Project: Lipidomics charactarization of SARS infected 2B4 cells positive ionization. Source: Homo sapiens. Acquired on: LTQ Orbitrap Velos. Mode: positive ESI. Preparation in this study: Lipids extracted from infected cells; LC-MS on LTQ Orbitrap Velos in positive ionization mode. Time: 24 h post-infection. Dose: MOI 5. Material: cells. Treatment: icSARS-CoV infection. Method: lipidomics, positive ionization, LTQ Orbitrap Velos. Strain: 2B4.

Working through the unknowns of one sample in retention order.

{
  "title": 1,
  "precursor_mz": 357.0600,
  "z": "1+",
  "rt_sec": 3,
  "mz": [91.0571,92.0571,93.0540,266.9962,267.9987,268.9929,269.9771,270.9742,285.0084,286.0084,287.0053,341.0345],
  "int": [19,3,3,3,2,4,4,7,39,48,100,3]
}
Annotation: Reads as inorganic or metal-containing ion. A better scan would help confirm this.

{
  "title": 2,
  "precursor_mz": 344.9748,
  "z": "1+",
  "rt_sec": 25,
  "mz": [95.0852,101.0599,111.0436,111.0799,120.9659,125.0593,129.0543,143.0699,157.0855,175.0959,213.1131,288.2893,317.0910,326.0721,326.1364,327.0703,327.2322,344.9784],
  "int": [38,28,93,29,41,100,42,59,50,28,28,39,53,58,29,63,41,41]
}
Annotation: Fragments with one fitting formula: 143.0699 C7H11O3+, 129.0543 C6H9O3+, 125.0593 C7H9O2+, 111.0799 C7H11O+, 111.0436 C6H7O2+, 101.0599 C5H9O2+, 95.0852 C7H11+.

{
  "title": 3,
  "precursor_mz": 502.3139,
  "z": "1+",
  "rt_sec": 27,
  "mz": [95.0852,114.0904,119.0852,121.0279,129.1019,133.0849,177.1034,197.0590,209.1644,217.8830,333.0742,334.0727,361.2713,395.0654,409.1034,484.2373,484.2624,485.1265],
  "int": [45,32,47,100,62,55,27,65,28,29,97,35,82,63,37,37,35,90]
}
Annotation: Best ion formula, uncertain: C29H44NO6+. A better scan would help confirm this.

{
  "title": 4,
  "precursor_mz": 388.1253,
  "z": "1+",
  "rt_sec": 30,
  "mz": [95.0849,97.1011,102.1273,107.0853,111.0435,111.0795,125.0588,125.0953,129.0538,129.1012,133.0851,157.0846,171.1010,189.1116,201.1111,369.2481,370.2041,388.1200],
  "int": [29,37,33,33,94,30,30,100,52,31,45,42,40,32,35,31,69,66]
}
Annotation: Fragments with one fitting formula: 171.1010 C9H15O3+, 133.0851 C6H13O3+, 129.0538 C6H9O3+, 125.0953 C8H13O+, 125.0588 C7H9O2+, 111.0435 C6H7O2+, 107.0853 C8H11+, 102.1273 C6H16N+, 97.1011 C7H13+, 95.0849 C7H11+. Commonly read as 133.0851 (polyethylene glycol unit), though other structures fit.

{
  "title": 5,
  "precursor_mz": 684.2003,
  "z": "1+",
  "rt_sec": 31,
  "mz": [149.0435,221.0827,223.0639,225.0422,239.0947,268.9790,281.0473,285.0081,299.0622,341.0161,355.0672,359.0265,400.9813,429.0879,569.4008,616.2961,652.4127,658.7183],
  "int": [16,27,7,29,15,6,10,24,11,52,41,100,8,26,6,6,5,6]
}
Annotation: Reads as siloxane background ion.

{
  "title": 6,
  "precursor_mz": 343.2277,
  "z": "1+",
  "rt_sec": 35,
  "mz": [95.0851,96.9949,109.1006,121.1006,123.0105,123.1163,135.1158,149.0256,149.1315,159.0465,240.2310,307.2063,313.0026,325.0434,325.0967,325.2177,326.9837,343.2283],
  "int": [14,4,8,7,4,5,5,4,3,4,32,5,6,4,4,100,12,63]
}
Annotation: Mass differences fit H2O to 325.2177. Fragments with one fitting formula: 135.1158 C10H15+, 121.1006 C9H13+, 109.1006 C8H13+, 95.0851 C7H11+.

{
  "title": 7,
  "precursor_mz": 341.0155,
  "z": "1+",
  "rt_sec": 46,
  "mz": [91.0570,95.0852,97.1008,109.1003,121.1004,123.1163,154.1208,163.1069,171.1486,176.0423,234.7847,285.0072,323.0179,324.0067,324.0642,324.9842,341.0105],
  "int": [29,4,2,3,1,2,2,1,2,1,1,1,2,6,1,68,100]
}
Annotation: Fragments with one fitting formula: 95.0852 C7H11+. Tentative formulas, best first: C10H13O11S+ 0.16; C14H14ClN2O2S2+ 0.12.

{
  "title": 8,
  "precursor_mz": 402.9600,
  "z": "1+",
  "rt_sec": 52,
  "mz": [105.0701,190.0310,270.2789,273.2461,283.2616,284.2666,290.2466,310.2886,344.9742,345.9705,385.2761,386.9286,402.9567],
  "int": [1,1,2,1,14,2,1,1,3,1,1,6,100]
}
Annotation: Reads as inorganic or metal-containing ion. A better scan would help confirm this.
